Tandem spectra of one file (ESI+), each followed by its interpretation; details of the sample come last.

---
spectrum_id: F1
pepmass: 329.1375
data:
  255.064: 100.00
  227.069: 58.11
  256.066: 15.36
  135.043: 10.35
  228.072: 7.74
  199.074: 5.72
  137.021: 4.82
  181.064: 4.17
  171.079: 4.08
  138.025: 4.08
Likely formula C19H20O5 ([M+H]+, ion C19H21O5+). RT 5.9 min.
Peaks:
135.043 C8H7O2+ (loss of C11H14O3)
137.021 C7H5O3+ (loss of C12H16O2)
171.079 C12H11O+ (loss of C7H10O4)
181.064 C13H9O+ (loss of C6H12O4)
199.074 C13H11O2+ (loss of C6H10O3)
227.069 C14H11O3+ (loss of C5H10O2)
255.064 C15H11O4+ (loss of C4H10O)

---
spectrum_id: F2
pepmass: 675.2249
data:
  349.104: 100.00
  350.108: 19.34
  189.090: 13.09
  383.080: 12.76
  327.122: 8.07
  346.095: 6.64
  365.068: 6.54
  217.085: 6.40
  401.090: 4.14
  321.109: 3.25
Tentative composition C38H36NaO10+. Another ion of the same compound would help confirm this. RT 6.1 min.
Peaks:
189.090 C12H13O2+
217.085 C13H13O3+
327.122 C19H19O5+

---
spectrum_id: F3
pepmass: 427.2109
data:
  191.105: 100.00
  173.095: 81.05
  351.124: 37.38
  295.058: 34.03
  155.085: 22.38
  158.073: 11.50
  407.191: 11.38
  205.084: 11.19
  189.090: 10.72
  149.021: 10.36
Tentative composition C25H31O6+. RT 6.2 min.
Peaks:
149.021 C8H5O3+
155.085 C12H11+
173.095 C12H13O+
189.090 C12H13O2+
191.105 C12H15O2+
205.084 C12H13O3+

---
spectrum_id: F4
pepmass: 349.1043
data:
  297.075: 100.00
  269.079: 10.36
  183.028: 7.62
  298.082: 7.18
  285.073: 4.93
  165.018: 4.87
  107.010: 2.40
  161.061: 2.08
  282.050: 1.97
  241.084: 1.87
Likely formula C19H18O5 ([M+Na]+, ion C19H18NaO5+). Another ion of the same compound would help confirm this. RT 6.2 min.
Peaks:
165.018 C8H5O4+ (loss of C11H13NaO)
183.028 C8H7O5+ (loss of C11H11Na)
269.079 C16H13O4+ (loss of C3H5NaO)
297.075 C17H13O5+ (loss of C2H5Na)

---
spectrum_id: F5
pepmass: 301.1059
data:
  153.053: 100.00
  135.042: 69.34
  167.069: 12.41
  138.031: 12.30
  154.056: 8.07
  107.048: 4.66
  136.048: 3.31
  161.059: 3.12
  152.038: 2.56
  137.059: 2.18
Tentative composition C17H17O5+. RT 6.3 min.
Peaks:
107.048 C7H7O+ (loss of C10H10O4)
135.042 C8H7O2+ (loss of C9H10O3)
153.053 C8H9O3+ (loss of C9H8O2)
167.069 C9H11O3+ (loss of C8H6O2)

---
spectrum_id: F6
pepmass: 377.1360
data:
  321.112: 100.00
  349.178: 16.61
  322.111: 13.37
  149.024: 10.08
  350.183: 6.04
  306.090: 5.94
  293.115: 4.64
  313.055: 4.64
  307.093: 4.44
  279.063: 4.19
Likely formula C21H22O5 ([M+Na]+, ion C21H22NaO5+). Another ion of the same compound would help confirm this. RT 6.3 min.
Peaks:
279.063 C17H11O4+ (loss of C4H11NaO)
293.115 C19H17O3+ (loss of C2H5NaO2)
321.112 C20H17O4+ (loss of CH5NaO)

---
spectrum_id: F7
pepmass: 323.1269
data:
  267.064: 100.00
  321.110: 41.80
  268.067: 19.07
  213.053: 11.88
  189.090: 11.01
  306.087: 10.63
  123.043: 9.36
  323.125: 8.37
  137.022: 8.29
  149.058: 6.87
Likely formula C20H18O4 ([M+H]+, ion C20H19O4+). RT 6.4 min.
Peaks:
123.043 C7H7O2+
137.022 C7H5O3+ (loss of C13H14O)
149.058 C9H9O2+ (loss of C11H10O2)
189.090 C12H13O2+ (loss of C8H6O2)
213.053 C13H9O3+ (loss of C7H10O)
267.064 C16H11O4+ (loss of C4H8)
323.125 C20H19O4+ precursor

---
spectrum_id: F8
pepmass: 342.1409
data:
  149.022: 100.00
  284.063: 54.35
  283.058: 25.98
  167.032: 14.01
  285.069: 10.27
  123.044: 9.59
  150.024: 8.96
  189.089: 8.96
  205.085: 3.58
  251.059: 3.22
Tentative composition C20H21O5+. What was isolated is the M+1 isotope of that ion. RT 6.4 min.

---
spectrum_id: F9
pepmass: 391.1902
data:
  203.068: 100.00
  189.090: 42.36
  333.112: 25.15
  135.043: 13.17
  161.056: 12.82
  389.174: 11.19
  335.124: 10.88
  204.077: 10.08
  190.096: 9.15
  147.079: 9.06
Likely formula C25H26O4 ([M+H]+, ion C25H27O4+). RT 6.4 min.
Peaks:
135.043 C8H7O2+
147.079 C10H11O+
189.090 C12H13O2+
203.068 C12H11O3+ (loss of C13H16O)
333.112 C21H17O4+ (loss of C4H10)
335.124 C21H19O4+ (loss of C4H8)

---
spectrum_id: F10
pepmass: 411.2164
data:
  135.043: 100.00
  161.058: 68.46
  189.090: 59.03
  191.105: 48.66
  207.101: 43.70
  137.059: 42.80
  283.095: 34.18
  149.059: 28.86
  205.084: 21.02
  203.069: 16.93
Likely formula C25H30O5 ([M+H]+, ion C25H31O5+). RT 6.5 min.
Peaks:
135.043 C8H7O2+
137.059 C8H9O2+
149.059 C9H9O2+
161.058 C10H9O2+
189.090 C12H13O2+
191.105 C12H15O2+
203.069 C12H11O3+
205.084 C12H13O3+
207.101 C12H15O3+
283.095 C17H15O4+ (loss of C8H16O)

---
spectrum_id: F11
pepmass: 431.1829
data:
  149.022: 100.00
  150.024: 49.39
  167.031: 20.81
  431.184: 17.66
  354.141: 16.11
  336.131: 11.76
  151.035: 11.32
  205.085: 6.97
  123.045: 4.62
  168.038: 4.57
Likely formula C25H28O5 ([M+Na]+, ion C25H28NaO5+). Another ion of the same compound would help confirm this. RT 6.5 min.
Peaks:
149.022 C8H5O3+
151.035 C6H8NaO3+
167.031 C6H8NaO4+
205.085 C12H13O3+
431.184 C25H28NaO5+ precursor

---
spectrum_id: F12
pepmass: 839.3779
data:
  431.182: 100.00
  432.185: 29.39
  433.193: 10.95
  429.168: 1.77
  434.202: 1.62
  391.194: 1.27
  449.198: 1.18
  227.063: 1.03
Likely formula C25H28O5 ([2M+Na]+, ion C50H56NaO10+). Another ion of the same compound would help confirm this. RT 6.5 min.

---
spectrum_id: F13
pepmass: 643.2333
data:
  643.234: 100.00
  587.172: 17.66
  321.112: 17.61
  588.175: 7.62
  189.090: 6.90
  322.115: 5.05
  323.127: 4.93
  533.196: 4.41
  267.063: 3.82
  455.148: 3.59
Formula candidates: C33H39O13+ (score 0.13, explains 97%); C31H40NaO13+ (score 0.12, explains 97%). RT 6.6 min.

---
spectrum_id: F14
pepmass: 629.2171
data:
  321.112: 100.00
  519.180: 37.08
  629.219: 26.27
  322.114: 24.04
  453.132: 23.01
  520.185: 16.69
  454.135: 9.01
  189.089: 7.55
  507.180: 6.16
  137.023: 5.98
Formula candidates: C27H37N2O15+ (score 0.12, explains 100%). RT 6.7 min.

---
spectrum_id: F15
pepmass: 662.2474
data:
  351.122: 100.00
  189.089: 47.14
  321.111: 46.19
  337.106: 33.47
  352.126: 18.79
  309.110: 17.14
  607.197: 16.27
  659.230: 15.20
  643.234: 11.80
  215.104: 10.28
Formula candidates: C38H36N3O8+ (score 0.27, explains 91%). RT 6.8 min.

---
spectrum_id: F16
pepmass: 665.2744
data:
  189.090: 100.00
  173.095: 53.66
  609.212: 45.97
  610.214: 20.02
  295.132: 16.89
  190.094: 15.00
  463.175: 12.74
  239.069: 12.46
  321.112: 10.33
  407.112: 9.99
Mass differences fit C4H8 to 609.212. Formula candidates: C28H45N2O16+ (score 0.15, explains 100%). RT 6.9 min.

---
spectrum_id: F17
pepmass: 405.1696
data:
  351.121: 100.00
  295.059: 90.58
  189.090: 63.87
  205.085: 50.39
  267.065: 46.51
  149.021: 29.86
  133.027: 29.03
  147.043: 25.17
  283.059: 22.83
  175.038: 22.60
Likely formula C25H24O5 ([M+H]+, ion C25H25O5+). RT 7.0 min.
Peaks:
133.027 C8H5O2+
147.043 C9H7O2+
175.038 C10H7O3+
189.090 C12H13O2+
205.085 C12H13O3+
267.065 C16H11O4+ (loss of C9H14O)
283.059 C16H11O5+ (loss of C9H14)
295.059 C17H11O5+ (loss of C8H14)
351.121 C21H19O5+ (loss of C4H6)

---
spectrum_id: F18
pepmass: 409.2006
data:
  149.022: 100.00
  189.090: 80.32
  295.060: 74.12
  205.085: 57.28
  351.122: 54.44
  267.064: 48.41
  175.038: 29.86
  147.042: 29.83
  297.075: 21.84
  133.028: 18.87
Likely formula C25H28O5 ([M+H]+, ion C25H29O5+). RT 7.0 min.
Possible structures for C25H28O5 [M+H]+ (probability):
Glycyrdione A, CC(C)=CCc1cc(C(=O)CC(=O)c2cc(CC=C(C)C)c(O)cc2O)ccc1O: 15%
CC(C)=CCc1c(O)ccc(C2COc3c(ccc(O)c3CC=C(C)C)C2=O)c1O: 7%
CC(C)=CCc1cc(C2COc3c(ccc(O)c3CC=C(C)C)C2=O)c(O)cc1O: 3%
other: 75%
Peaks:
133.028 C8H5O2+
147.042 C9H7O2+
149.022 C8H5O3+
175.038 C10H7O3+
189.090 C12H13O2+
205.085 C12H13O3+
267.064 C16H11O4+ (loss of C9H18O)
295.060 C17H11O5+ (loss of C8H18)
297.075 C17H13O5+ (loss of C8H16)
351.122 C21H19O5+ (loss of C4H10)

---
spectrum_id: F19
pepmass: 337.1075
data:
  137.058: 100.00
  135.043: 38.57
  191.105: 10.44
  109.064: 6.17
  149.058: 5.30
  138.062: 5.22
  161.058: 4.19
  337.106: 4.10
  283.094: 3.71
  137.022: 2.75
Tentative composition C20H17O5+. RT 7.0 min.
Peaks:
109.064 C7H9O+
135.043 C8H7O2+
137.058 C8H9O2+
149.058 C9H9O2+ (loss of C11H8O3)
161.058 C10H9O2+ (loss of C10H8O3)
337.106 C20H17O5+ precursor

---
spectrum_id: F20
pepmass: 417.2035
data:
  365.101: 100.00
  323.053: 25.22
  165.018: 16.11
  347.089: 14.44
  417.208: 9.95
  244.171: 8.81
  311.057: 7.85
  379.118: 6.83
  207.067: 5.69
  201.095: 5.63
Composition C25H30NaO4+; not identified further. Another ion of the same compound would help confirm this. Much of the strong signal is not assigned to this ion. RT 7.1 min.

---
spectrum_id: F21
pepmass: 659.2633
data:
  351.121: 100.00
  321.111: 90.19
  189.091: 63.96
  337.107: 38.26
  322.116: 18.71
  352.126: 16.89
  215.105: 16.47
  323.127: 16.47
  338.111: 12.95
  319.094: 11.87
Formula candidates: C41H39O8+ (score 0.28, explains 90%). RT 7.1 min.

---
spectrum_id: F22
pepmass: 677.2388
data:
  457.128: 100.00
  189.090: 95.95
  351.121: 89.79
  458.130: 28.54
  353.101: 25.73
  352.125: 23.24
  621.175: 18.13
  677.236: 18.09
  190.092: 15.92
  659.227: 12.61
Mass differences fit H2O to 659.227, C4H8 to 621.175. Formula candidates: C28H41N2O17+ (score 0.50, explains 100%); C40H37O10+ (score 0.46, explains 96%). RT 7.1 min.

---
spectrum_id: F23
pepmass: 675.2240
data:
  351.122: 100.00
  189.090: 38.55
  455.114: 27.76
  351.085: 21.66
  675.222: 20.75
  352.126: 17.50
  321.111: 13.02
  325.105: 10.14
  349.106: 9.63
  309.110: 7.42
Formula candidates: C28H39N2O17+ (score 0.22, explains 96%). RT 7.2 min.

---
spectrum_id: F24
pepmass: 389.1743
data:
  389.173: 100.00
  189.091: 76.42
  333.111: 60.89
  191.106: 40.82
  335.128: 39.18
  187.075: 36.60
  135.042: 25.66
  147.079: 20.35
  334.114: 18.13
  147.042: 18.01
Tentative composition C25H25O4+. RT 7.3 min.
Possible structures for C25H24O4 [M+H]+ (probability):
C=CC(=C)Cc1cc2c(cc1O)OCC1c3ccc4c(c3OC21)C=CC(C)(C)O4: 32%
C=CC(=C)Cc1c(O)ccc2c1OCC1c3ccc4c(c3OC21)C=CC(C)(C)O4: 8%
other: 60%
Peaks:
135.042 C8H7O2+
147.042 C9H7O2+
147.079 C10H11O+
187.075 C12H11O2+
189.091 C12H13O2+
191.106 C12H15O2+ (loss of C13H10O2)
333.111 C21H17O4+ (loss of C4H8)
389.173 C25H25O4+ precursor

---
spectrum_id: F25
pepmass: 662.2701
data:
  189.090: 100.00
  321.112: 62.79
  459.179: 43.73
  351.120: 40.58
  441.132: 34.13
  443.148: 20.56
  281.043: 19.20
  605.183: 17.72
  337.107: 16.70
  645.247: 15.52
Formula candidates: C35H40N3O10+ (score 0.21, explains 84%); C40H40NO8+ (score 0.11, explains 88%). RT 7.4 min.

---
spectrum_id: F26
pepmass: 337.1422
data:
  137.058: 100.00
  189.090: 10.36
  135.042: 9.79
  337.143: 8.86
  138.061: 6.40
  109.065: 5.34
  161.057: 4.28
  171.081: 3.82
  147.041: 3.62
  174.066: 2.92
Tentative composition C21H21O4+. RT 7.5 min.
Peaks:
135.042 C8H7O2+
137.058 C8H9O2+
189.090 C12H13O2+ (loss of C9H8O2)
337.143 C21H21O4+ precursor

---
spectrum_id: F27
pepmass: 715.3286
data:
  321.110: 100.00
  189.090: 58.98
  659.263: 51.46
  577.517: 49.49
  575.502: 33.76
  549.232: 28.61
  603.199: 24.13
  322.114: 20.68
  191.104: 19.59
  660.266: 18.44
Mass differences fit C4H8 to 659.263. Formula candidates: C36H52NaO13+ (score 0.10, explains 83%). RT 7.6 min.

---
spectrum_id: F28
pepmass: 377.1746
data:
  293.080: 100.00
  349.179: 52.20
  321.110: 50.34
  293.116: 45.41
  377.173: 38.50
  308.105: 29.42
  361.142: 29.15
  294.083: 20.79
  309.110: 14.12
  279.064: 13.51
Mass differences fit CO to 349.179, C4H8 to 321.110. Formula candidates: C24H25O4+ (score 0.83, explains 88%). Assuming C24H25O4+: fragments: 361.142 C23H21O4+, 349.179 C23H25O3+, 321.110 C20H17O4+, 293.116 C19H17O3+, 293.080 C18H13O4+, 279.064 C17H11O4+. RT 7.6 min.

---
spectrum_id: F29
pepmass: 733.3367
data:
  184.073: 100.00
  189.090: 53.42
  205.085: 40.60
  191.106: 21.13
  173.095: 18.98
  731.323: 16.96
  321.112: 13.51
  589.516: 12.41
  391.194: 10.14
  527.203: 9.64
Formula candidates: C36H54NaO14+ (score 0.09, explains 92%). RT 7.7 min.

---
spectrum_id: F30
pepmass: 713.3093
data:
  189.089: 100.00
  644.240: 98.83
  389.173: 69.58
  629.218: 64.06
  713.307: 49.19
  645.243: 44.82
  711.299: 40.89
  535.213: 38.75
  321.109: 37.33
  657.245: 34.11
Mass differences fit C4H8 to 657.245. Formula candidates: C36H50NaO13+ (score 0.09, explains 92%). RT 7.9 min.

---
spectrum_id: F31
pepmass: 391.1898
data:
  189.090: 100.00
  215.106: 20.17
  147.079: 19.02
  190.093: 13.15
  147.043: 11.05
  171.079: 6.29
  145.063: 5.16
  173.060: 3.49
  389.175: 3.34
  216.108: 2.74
Likely formula C25H26O4 ([M+H]+, ion C25H27O4+). Likely class: Isoflavonoids. RT 8.0 min.
Possible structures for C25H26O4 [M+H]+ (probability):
Hispaglabridin B, CC1(C)C=Cc2c(ccc(C3COc4c(ccc5c4C=CC(C)(C)O5)C3)c2O)O1: 28%
CC1(C)C=Cc2c(ccc3c2OCC(c2ccc(O)c4c2OC(C)(C)C=C4)C3)O1: 6%
CC(C)=CCc1c(O)ccc2c1OC1c3ccc4c(c3OCC21)C=CC(C)(C)O4: 3%
other: 63%
Peaks:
145.063 C10H9O+
147.043 C9H7O2+
147.079 C10H11O+
171.079 C12H11O+
189.090 C12H13O2+
215.106 C14H15O2+ (loss of C11H12O2)

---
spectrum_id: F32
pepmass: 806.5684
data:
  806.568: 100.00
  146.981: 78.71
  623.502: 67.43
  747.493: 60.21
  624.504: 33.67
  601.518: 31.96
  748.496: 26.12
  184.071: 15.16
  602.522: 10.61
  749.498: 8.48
Tentative composition C44H82NNaO8P+. Likely class: Glycerophospholipids. RT 8.2 min.
Peaks:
146.981 C2H5NaO4P+
601.518 C39H69O4+
623.502 C41H67O4+ (loss of C3H15NNaO4P)
747.493 C41H73NaO8P+ (loss of C3H9N)

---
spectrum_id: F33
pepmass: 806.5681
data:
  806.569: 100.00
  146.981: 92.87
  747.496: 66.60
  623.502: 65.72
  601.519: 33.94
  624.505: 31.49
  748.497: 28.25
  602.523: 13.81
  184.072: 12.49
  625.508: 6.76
Tentative composition C44H82NNaO8P+. Likely class: Glycerophospholipids. RT 8.6 min.
Peaks:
146.981 C2H5NaO4P+
601.519 C39H69O4+
806.569 C44H82NNaO8P+ precursor

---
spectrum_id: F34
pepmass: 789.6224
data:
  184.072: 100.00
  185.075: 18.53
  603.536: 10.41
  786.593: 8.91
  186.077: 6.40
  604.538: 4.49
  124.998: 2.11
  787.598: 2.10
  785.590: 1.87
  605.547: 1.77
Probably PC 36:1, C44H86NO8P, as [M+H]+. What was isolated is the M+1 isotope of that ion. RT 9.1 min.

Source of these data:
Source given for the study: food metagenome
Mass spectrometer: maXis
Sample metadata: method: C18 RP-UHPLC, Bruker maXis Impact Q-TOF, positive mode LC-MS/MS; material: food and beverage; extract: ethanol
Dataset: Global Foodomics dataset 3500
